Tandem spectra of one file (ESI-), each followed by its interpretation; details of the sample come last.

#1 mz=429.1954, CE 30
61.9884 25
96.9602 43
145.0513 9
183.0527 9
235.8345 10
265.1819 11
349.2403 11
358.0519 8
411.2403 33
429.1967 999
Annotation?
Composition C21H33O7S-; not identified further. A better scan would help confirm this. Retention time: 610 s.

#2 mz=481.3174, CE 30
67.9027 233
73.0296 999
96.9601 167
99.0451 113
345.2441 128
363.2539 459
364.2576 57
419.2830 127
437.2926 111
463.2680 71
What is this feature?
Formula: undetermined. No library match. Retention time: 676 s.

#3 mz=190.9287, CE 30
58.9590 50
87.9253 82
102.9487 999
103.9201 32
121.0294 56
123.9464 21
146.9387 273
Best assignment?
Likely inorganic or metal-containing ion. Retention time: 669 s.

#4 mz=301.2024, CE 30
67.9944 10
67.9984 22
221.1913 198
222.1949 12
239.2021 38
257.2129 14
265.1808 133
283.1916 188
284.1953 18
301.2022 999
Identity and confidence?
[M-H]- of C16H30O5; a weak lead is xi-8-Hydroxyhexadecanedioic acid, O=C(O)CCCCCCCC(O)CCCCCCC(=O)O or something close to it. Likely class: Fatty Acyls. Retention time: 685 s.
Ranked candidates for C16H30O5 [M-H]-: xi-8-Hydroxyhexadecanedioic acid, O=C(O)CCCCCCCC(O)CCCCCCC(=O)O (34%); xi-7-Hydroxyhexadecanedioic acid, O=C(O)CCCCCCCCC(O)CCCCCC(=O)O (8%); 5-hydroxyhexadecanedioic acid, O=C(O)CCCCCCCCCCC(O)CCCC(=O)O (5%); not listed (53%)
Assigned peaks: 301.2022 = C16H29O5- (precursor); 283.1916 = C16H27O4- (H2O lost); 265.1808 = C16H25O3- (2 H2O lost); 257.2129 = C15H29O3- (CO2 lost); 239.2021 = C15H27O2- (CH2O3 lost); 221.1913 = C15H25O- (CH4O4 lost)

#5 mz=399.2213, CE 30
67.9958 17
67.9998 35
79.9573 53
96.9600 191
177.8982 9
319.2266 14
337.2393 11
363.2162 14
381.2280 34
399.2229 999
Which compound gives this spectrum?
C21H35O5S-; most likely C21H36O5S as [M-H]-. No structure assigned. Retention time: 695 s.
Ranked candidates for C21H36O5S [M-H]-: CC(O)C1CCC2C3CCC4CC(OS(=O)(=O)O)CCC4(C)C3CCC12C (12%); CC12CCCCC1CCC1C2CCC2(C)C(CC(O)OS(=O)(=O)O)CCC12 (8%); CC(OS(=O)(=O)O)C1CCC2C3CCC4CC(O)CCC4(C)C3CCC12C (4%); not listed (76%)
Assigned peaks: 399.2229 = C21H35O5S- (precursor); 363.2162 = C21H31O5- (H4S lost); 337.2393 = C20H33O4- (CH2OS lost); 319.2266 = C20H31O3- (CH4O2S lost); 96.9600 = HO4S-

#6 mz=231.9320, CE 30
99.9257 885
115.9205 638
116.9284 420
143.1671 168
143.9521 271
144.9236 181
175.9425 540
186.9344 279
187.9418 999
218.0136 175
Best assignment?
Likely inorganic or metal-containing ion. Retention time: 662 s.

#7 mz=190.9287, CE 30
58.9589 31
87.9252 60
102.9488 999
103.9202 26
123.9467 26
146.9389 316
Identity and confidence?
Likely inorganic or metal-containing ion. Retention time: 592 s.

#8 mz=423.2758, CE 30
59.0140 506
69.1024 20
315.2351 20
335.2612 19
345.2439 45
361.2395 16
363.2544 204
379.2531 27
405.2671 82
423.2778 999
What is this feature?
Mass differences fit C2H4O2 to 363.2544. Formula: undetermined. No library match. Retention time: 657 s.

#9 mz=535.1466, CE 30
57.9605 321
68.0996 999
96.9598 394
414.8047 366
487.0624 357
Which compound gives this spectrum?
Ion formula probably C25H27O13-. A better scan would help confirm this. Retention time: 690 s.

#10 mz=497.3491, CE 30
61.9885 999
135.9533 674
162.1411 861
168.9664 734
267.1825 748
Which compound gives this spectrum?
Ion formula probably C28H49O7-. A better scan would help confirm this. Retention time: 688 s.

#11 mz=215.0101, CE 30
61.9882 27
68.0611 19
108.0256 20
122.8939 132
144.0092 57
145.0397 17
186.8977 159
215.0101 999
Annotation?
Likely inorganic or metal-containing ion. Retention time: 661 s.

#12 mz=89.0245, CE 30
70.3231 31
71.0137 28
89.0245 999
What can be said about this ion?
Composition C3H5O3-; not identified further. A better scan would help confirm this. Retention time: 646 s.

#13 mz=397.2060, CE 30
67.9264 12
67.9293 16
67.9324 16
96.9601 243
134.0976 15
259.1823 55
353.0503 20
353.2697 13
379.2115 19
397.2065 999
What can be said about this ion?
Formula candidates: C21H33O5S- (score 0.16, explains 26%). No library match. The spectrum may be mixed. Retention time: 667 s.

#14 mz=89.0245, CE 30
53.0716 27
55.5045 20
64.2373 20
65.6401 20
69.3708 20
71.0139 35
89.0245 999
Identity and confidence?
Composition C3H5O3-; not identified further. A better scan would help confirm this. Retention time: 631 s.

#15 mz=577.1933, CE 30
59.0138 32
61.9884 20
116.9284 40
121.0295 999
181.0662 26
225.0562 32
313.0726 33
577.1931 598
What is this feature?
Ion formula probably C28H33O13-. Retention time: 698 s.
Assigned peaks: 577.1931 = C28H33O13- (precursor); 121.0295 = C7H5O2-

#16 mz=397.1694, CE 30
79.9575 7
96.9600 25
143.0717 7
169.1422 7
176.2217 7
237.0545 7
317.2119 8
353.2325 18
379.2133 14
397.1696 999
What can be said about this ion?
Composition C20H29O6S-; not identified further. Another ion of the same compound would help confirm this. Retention time: 606 s.

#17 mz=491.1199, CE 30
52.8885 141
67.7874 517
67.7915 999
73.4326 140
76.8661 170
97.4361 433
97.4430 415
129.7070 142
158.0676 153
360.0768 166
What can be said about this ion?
Composition C23H23O12-; not identified further. A better scan would help confirm this. Much of the strong signal is not assigned to this ion. Retention time: 683 s.

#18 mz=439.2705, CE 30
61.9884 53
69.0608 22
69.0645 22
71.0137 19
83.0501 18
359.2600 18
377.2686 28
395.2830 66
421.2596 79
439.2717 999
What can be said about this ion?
Ion formula probably C24H39O7-. Retention time: 695 s.
Assigned peaks: 439.2717 = C24H39O7- (precursor); 421.2596 = C24H37O6- (H2O lost); 377.2686 = C23H37O4- (CH2O3 lost); 359.2600 = C23H35O3- (CH4O4 lost); 83.0501 = C5H7O-; 71.0137 = C3H3O2-

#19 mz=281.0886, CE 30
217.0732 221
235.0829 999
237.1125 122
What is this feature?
Ion formula probably C10H17O9-. A better scan would help confirm this. Retention time: 611 s.
Assigned peaks: 235.0829 = C9H15O7- (CH2O2 lost)

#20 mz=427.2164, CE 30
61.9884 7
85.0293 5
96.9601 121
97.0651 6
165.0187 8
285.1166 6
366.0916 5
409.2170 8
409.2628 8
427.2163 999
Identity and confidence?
C22H35O6S-; most likely C22H36O6S as [M-H]-. No structure assigned. Retention time: 699 s.
Assigned peaks: 427.2163 = C22H35O6S- (precursor); 285.1166 = C14H21O4S-; 165.0187 = C8H5O4-; 97.0651 = C6H9O-; 96.9601 = HO4S-; 85.0293 = C4H5O2-

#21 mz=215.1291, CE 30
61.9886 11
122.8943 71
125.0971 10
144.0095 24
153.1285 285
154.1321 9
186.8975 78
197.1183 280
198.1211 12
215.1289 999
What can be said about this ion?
Tentatively Undecanedioic acid, O=C(O)CCCCCCCCCC(=O)O (C11H20O4, [M-H]-). Likely class: Fatty Acyls. Retention time: 640 s.
Ranked candidates for C11H20O4 [M-H]-: Undecanedioic acid, O=C(O)CCCCCCCCCC(=O)O (59%); not listed (41%)
Assigned peaks: 215.1289 = C11H19O4- (precursor); 197.1183 = C11H17O3- (H2O lost); 153.1285 = C10H17O- (CH2O3 lost)

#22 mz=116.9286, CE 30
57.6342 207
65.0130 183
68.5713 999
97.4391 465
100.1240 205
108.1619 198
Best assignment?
Likely inorganic or metal-containing ion. A better scan would help confirm this. Retention time: 685 s.

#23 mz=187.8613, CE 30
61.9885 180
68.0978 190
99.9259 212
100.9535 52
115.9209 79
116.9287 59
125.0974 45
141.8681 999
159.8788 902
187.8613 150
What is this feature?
Likely inorganic or metal-containing ion. Retention time: 699 s.

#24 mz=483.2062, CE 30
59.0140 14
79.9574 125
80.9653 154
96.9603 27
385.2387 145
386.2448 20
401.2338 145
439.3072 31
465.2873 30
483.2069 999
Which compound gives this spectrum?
Ion formula probably C24H35O8S-. The spectrum may be mixed. Retention time: 691 s.
Assigned peaks: 483.2069 = C24H35O8S- (precursor); 401.2338 = C24H33O5- (H2O3S lost); 385.2387 = C24H33O4- (H2O4S lost); 96.9603 = HO4S-; 80.9653 = HO3S-; 59.0140 = C2H3O2-

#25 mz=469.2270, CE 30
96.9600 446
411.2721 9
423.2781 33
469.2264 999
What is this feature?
C24H37O7S-; most likely C24H38O7S as [M-H]-. No structure assigned. Likely class: Steroids and steroid derivatives. Retention time: 673 s.
Assigned peaks: 469.2264 = C24H37O7S- (precursor); 96.9600 = HO4S-

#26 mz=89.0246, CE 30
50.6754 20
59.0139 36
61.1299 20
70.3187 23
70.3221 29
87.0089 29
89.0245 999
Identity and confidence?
C3H5O3-; most likely C3H6O3 as [M-H]-. No structure assigned. Retention time: 616 s.

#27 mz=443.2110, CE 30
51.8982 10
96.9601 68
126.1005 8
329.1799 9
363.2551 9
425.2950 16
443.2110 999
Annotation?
Ion formula probably C22H35O7S-. Another ion of the same compound would help confirm this. Retention time: 681 s.
Assigned peaks: 443.2110 = C22H35O7S- (precursor); 363.2551 = C22H35O4- (SO3 lost); 329.1799 = C17H29O4S-; 96.9601 = HO4S-

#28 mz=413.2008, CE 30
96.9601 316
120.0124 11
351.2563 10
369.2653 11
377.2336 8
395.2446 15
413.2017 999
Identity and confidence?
Formula candidates: C21H33O6S- (score 0.43, explains 52%). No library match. Retention time: 668 s.

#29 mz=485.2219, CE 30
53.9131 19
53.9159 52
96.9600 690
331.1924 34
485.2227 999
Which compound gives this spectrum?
C24H37O8S-; most likely C24H38O8S as [M-H]-. No structure assigned. Likely class: Steroids and steroid derivatives. Retention time: 625 s.
Ranked candidates for C24H38O8S [M-H]-: CC(CCC(=O)O)C1CCC2C3C(OS(=O)(=O)O)CC4CC(=O)CCC4(C)C3CC(O)C12C (23%); CC(CCC(=O)O)C1CCC2C3C(O)CC4CC(OS(=O)(=O)O)CCC4(C)C3CC(=O)C12C (in silico) (5%); not listed (72%)
Assigned peaks: 485.2227 = C24H37O8S- (precursor); 331.1924 = C20H27O4-; 96.9600 = HO4S-

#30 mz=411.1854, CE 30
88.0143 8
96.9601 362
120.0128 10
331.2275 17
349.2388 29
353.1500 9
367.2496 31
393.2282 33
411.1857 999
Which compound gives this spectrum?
Ion formula probably C21H31O6S-. Retention time: 649 s.
Ranked candidates for C21H32O6S [M-H]-: 17-Hydroxypregnenolone sulfate, CC(=O)C1(O)CCC2C3CC=C4CC(OS(=O)(=O)O)CCC4(C)C3CCC21C (26%); CC(=O)C1CCC2C3CC=C4C(O)C(OS(=O)(=O)O)CCC4(C)C3CCC12C (6%); CC(=O)C1CCC2C3CC(O)C4CC(OS(=O)(=O)O)CCC4(C)C3=CCC12C (4%); CC(OS(=O)(=O)O)C1(O)CCC2C3CCC4=CC(=O)CCC4(C)C3CCC21C (4%); not listed (60%)
Assigned peaks: 411.1857 = C21H31O6S- (precursor); 331.2275 = C21H31O3- (SO3 lost); 96.9601 = HO4S-

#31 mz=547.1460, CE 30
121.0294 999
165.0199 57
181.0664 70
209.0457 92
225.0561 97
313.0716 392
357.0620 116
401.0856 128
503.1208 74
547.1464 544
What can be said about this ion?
C26H27O13-; most likely C26H28O13 as [M-H]-. No structure assigned. Retention time: 700 s.
Assigned peaks: 547.1464 = C26H27O13- (precursor); 503.1208 = C24H23O12- (C2H4O lost); 357.0620 = C18H13O8-; 313.0716 = C17H13O6-; 225.0561 = C14H9O3-; 209.0457 = C10H9O5-; 181.0664 = C13H9O-; 165.0199 = C8H5O4-; 121.0294 = C7H5O2-

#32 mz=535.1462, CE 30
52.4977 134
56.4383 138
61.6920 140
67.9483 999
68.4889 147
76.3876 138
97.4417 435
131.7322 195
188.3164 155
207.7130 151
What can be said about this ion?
Ion formula probably C25H27O13-. A better scan would help confirm this. Much of the strong signal is not assigned to this ion. Retention time: 672 s.

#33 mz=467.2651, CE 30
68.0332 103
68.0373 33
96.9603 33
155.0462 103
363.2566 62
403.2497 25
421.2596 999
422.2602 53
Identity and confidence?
Ion formula probably C25H39O8-. Retention time: 617 s.
Assigned peaks: 421.2596 = C24H37O6- (CH2O2 lost)

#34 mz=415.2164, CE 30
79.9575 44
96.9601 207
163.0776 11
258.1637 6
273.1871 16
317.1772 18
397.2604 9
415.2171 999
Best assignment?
Formula candidates: C21H35O6S- (score 0.42, explains 77%). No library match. The spectrum may be mixed. Retention time: 652 s.

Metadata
MS platform: Thermo Scientific Q Exactive Plus
